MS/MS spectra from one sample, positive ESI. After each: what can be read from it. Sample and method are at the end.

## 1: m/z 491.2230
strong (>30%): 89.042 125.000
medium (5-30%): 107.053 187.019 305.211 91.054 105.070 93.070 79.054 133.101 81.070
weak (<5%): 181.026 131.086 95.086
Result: Low-mass fragments fit 133.101 C10H13+, 105.070 C8H9+, 93.070 C7H9+, 91.054 C7H7+, 81.070 C6H9+, 79.054 C6H7+. Formula: undetermined. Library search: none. It comes off at 8.8 min.

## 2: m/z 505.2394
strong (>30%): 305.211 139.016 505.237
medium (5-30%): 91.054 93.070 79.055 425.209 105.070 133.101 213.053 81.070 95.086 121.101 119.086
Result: Low-mass fragments fit 133.101 C10H13+, 121.101 C9H13+, 119.086 C9H11+, 105.070 C8H9+, 95.086 C7H11+, 93.070 C7H9+, 91.054 C7H7+, 81.070 C6H9+, 79.055 C6H7+. Possible markers: 91.054 (benzyl or tropylium). Formula: undetermined. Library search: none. It comes off at 8.8 min.

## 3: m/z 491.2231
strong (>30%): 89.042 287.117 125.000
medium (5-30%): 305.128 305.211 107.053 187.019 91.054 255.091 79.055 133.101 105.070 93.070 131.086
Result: Low-mass fragments fit 133.101 C10H13+, 131.086 C10H11+, 105.070 C8H9+, 93.070 C7H9+, 91.054 C7H7+, 79.055 C6H7+. Formula: undetermined. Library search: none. It comes off at 8.9 min.

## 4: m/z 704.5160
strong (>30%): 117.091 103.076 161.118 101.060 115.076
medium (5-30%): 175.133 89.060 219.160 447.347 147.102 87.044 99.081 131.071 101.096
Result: Ion C34H74NO13+, likely [M+NH4]+ of C34H70O13; structure open. Likely class: Organooxygen compounds. It comes off at 8.9 min.
Assigned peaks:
87.044 C4H7O2+
89.060 C4H9O2+
99.081 C6H11O+
101.060 C5H9O2+
101.096 C6H13O+
103.076 C5H11O2+
115.076 C6H11O2+
117.091 C6H13O2+
131.071 C6H11O3+
147.102 C7H15O3+
161.118 C8H17O3+
175.133 C9H19O3+
219.160 C11H23O4+

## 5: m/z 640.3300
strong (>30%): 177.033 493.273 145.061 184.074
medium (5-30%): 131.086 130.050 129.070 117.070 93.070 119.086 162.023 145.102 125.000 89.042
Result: Low-mass fragments fit 145.102 C11H13+, 145.061 C5H9N2O3+, 131.086 C10H11+, 130.050 C5H8NO3+, 129.070 C10H9+, 119.086 C9H11+, 117.070 C9H9+, 93.070 C7H9+. Formula: undetermined. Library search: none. It comes off at 8.9 min.

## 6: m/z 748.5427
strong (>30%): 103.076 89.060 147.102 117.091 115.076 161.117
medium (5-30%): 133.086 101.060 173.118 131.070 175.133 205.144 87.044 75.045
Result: Ion C36H78NO14+, likely [M+NH4]+ of C36H74O14; structure open. Likely class: Organooxygen compounds. It comes off at 9.0 min.
Assigned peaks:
75.045 C3H7O2+
87.044 C4H7O2+
89.060 C4H9O2+
101.060 C5H9O2+
103.076 C5H11O2+
115.076 C6H11O2+
117.091 C6H13O2+
131.070 C6H11O3+
133.086 C6H13O3+
147.102 C7H15O3+
161.117 C8H17O3+
173.118 C9H17O3+
175.133 C9H19O3+
205.144 C10H21O4+

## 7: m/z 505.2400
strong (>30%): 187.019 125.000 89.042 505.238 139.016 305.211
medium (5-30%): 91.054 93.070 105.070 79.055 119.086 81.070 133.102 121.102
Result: Low-mass fragments fit 133.102 C10H13+, 121.102 C9H13+, 119.086 C9H11+, 105.070 C8H9+, 93.070 C7H9+, 91.054 C7H7+, 81.070 C6H9+, 79.055 C6H7+. Possible markers: 91.054 (benzyl or tropylium). Formula: undetermined. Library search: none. It comes off at 9.0 min.

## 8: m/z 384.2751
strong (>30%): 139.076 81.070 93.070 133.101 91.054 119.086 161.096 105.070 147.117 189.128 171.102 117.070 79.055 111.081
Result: Ion C21H38NO5+, likely [M+NH4]+ of C21H34O5; structure open. It comes off at 9.1 min.
Assigned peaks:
79.055 C6H7+
81.070 C6H9+
91.054 C7H7+
93.070 C7H9+
105.070 C8H9+
111.081 C7H11O+
117.070 C9H9+
119.086 C9H11+
133.101 C10H13+
139.076 C8H11O2+
147.117 C11H15+
161.096 C11H13O+
171.102 C9H15O3+
189.128 C13H17O+

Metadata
Species: Pseudo-nitzschia delicatissima
Acquired on: Q-Exactive
Preparation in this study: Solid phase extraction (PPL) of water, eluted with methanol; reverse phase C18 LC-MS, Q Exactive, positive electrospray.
Material: culture dissolved organic matter
Extract: unfiltered
Data set: Pseudonitzschia Metabolomes
Keywords: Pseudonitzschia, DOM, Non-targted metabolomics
